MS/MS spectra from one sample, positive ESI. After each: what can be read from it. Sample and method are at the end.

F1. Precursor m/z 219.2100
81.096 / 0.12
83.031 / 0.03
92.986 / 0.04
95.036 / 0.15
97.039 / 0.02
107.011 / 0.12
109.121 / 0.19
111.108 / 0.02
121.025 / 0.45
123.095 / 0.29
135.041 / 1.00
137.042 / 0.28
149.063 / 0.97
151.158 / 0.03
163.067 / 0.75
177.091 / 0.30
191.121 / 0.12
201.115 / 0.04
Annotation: The ion is C16H27+. A better scan would help confirm this. Some main peaks are unassigned, so the spectrum may be mixed. Eluted at 1233 s.

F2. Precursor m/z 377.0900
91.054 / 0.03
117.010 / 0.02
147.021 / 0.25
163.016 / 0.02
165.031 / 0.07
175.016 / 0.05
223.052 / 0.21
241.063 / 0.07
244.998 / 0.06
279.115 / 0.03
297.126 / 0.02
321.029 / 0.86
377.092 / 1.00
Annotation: Reads as metal adduct ion. Estimated probability 0.66. Eluted at 1234 s.

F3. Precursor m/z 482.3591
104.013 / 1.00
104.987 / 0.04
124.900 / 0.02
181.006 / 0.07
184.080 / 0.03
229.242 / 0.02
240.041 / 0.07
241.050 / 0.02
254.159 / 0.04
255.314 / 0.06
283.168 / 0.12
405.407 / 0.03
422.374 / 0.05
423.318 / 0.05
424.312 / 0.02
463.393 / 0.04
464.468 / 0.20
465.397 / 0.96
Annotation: The ion is C24H53NO6P+. A better scan would help confirm this. Eluted at 1248 s.

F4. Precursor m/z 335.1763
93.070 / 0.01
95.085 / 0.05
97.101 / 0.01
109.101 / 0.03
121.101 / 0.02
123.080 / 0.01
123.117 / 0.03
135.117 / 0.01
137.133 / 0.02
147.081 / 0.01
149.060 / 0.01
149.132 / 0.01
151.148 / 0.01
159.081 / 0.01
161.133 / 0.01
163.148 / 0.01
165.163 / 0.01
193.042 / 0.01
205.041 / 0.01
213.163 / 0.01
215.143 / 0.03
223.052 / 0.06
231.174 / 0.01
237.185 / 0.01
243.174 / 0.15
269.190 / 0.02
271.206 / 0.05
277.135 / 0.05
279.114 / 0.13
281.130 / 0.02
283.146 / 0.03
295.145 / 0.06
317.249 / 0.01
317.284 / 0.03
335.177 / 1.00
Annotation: Losses from the precursor: C4H8 to 279.114. Fragments with one fitting formula: 151.148 C11H19+, 149.132 C11H17+, 137.133 C10H17+, 135.117 C10H15+, 123.117 C9H15+, 121.101 C9H13+, 109.101 C8H13+, 97.101 C7H13+, 95.085 C7H11+. Candidate ion formulas, none certain: C20H28ClO2+ (96% of fragment height). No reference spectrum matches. Eluted at 1250 s.

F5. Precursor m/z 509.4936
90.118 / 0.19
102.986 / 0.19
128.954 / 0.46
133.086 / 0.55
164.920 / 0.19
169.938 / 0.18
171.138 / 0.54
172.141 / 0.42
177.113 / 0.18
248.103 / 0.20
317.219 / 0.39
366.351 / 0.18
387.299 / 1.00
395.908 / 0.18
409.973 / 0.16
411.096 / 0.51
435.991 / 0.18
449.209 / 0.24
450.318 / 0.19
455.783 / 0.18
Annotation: Best ion formula, uncertain: C32H63N2O2+. The selected precursor is its M+2 isotope peak. Eluted at 1252 s.

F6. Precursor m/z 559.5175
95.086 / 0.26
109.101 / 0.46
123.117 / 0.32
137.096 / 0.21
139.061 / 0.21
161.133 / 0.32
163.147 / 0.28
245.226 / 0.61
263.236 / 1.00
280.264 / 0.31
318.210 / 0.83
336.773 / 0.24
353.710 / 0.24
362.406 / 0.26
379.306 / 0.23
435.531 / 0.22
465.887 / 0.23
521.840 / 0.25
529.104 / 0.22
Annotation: Best ion formula, uncertain: C36H67N2O2+. Estimated probability 0.68. Eluted at 1265 s.
Peak formulas, by exact mass: m/z 280.264 C18H34NO+; m/z 263.236 C18H31O+; m/z 245.226 C18H29+; m/z 163.147 C12H19+; m/z 161.133 C12H17+; m/z 137.096 C9H13O+; m/z 123.117 C9H15+; m/z 109.101 C8H13+; m/z 95.086 C7H11+

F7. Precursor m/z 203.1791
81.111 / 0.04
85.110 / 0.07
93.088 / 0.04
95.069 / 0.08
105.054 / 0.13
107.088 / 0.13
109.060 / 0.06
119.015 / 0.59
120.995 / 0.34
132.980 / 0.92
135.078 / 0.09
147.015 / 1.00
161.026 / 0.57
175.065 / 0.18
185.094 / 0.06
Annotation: The ion is C15H23+. A better scan would help confirm this. Some main peaks are unassigned, so the spectrum may be mixed. Eluted at 1284 s.

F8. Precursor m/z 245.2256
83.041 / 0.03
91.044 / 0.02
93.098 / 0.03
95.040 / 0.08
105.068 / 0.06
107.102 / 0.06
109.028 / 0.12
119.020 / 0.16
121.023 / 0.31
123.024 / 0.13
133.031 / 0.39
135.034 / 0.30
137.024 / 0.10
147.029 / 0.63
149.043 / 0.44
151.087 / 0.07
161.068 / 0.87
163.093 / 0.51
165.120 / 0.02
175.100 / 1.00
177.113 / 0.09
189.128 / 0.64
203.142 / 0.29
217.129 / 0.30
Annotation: The ion is C18H29+. May be an in-source fragment. Some main peaks are unassigned, so the spectrum may be mixed. Eluted at 1285 s.

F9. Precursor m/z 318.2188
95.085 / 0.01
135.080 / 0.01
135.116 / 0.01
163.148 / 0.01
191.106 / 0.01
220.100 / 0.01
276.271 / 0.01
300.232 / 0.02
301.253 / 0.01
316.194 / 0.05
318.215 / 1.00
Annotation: Fragments with one fitting formula: 163.148 C12H19+, 135.116 C10H15+, 95.085 C7H11+. No confident formula. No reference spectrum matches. Eluted at 1288 s.

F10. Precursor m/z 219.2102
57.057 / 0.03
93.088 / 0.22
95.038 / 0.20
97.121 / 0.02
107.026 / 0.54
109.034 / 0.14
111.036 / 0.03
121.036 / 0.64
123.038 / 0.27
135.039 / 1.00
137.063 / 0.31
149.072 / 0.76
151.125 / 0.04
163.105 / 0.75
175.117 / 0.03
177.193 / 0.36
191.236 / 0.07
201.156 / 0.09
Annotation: The ion is C16H27+. A better scan would help confirm this. Some main peaks are unassigned, so the spectrum may be mixed. Eluted at 1299 s.

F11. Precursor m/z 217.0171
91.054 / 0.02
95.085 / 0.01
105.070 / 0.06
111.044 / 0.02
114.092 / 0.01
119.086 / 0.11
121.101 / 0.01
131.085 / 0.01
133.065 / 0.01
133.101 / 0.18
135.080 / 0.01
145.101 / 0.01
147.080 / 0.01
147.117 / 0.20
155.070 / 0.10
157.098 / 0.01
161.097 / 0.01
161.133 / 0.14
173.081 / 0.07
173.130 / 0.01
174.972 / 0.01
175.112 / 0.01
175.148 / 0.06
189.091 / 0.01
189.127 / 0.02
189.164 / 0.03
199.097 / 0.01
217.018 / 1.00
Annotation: Fragments with one fitting formula: 91.054 C7H7+. No confident formula. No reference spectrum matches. Eluted at 1299 s.

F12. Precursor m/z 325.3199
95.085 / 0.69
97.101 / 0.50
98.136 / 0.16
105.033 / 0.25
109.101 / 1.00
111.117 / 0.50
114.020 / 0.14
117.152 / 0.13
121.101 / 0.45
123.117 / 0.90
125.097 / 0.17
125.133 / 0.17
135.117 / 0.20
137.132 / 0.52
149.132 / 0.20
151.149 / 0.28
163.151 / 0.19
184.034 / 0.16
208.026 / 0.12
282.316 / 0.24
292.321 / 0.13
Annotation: Best ion formula, uncertain: C20H41N2O+. Estimated probability 0.66. Eluted at 1304 s.
Peak formulas, by exact mass: m/z 282.316 C19H40N+; m/z 151.149 C11H19+; m/z 149.132 C11H17+; m/z 137.132 C10H17+; m/z 135.117 C10H15+; m/z 125.133 C9H17+; m/z 123.117 C9H15+; m/z 121.101 C9H13+; m/z 111.117 C8H15+; m/z 109.101 C8H13+; m/z 97.101 C7H13+; m/z 95.085 C7H11+

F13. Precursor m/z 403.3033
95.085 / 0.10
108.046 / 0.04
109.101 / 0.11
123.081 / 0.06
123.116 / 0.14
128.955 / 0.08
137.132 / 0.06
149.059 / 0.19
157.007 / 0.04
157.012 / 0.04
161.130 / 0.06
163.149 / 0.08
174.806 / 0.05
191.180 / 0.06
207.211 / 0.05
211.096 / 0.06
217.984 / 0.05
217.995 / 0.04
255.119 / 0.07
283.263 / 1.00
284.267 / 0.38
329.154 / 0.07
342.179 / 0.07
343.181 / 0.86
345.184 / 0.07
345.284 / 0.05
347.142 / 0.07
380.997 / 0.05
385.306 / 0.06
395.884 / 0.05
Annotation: Best ion formula, uncertain: C22H43O6+. A better scan would help confirm this. Estimated probability 0.76. Eluted at 1307 s.
Candidates for C22H42O6 [M+H]+, with the chance of each: 12% Span 40, CCCCCCCCCCCCCCCC(=O)OCC(O)C1OCC(O)C1O; 3% 2-[2-(2-hexadecanoyloxyethoxy)ethoxy]acetic acid, CCCCCCCCCCCCCCCC(=O)OCCOCCOCC(=O)O; 85% none of these
Peak formulas, by exact mass: m/z 283.263 C18H35O2+; m/z 211.096 C11H15O4+; m/z 207.211 C15H27+; m/z 191.180 C14H23+; m/z 163.149 C12H19+; m/z 149.059 C9H9O2+; m/z 137.132 C10H17+; m/z 123.116 C9H15+; m/z 123.081 C8H11O+; m/z 109.101 C8H13+; m/z 95.085 C7H11+

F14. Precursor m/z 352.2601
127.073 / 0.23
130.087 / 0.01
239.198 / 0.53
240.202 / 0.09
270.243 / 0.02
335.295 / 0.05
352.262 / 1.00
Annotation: The ion is C22H35NNaO+. This ion alone may not settle the call. Eluted at 1319 s.

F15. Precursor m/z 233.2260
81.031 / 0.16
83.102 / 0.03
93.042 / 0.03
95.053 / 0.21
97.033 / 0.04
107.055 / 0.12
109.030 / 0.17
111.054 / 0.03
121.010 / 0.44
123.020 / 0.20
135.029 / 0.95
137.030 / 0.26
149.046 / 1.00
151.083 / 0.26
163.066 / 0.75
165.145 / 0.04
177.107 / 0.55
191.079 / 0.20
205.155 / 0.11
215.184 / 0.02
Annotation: The ion is C17H29+. A better scan would help confirm this. Some main peaks are unassigned, so the spectrum may be mixed. Eluted at 1324 s.

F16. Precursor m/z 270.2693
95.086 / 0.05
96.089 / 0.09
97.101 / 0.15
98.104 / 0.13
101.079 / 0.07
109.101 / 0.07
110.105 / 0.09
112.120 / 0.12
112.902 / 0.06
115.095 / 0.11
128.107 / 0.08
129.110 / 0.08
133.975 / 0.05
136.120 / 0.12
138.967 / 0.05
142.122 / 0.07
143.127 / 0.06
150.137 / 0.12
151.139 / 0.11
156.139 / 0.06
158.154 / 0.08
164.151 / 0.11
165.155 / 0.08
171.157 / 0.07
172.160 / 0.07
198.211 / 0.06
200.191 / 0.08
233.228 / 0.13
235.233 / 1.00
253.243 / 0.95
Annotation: Losses from the precursor: NH3 to 253.243, H2O + NH3 to 235.233. No confident formula. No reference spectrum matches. Eluted at 1326 s.

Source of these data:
Sample origin: Homo sapiens
Instrument: LTQ Orbitrap Velos
Time: 18 hours
Method: lipidomics, positive mode
Treatment: MERS-CoV delta4b mutant infection
Material: Calu-3 2B4 cells
Project: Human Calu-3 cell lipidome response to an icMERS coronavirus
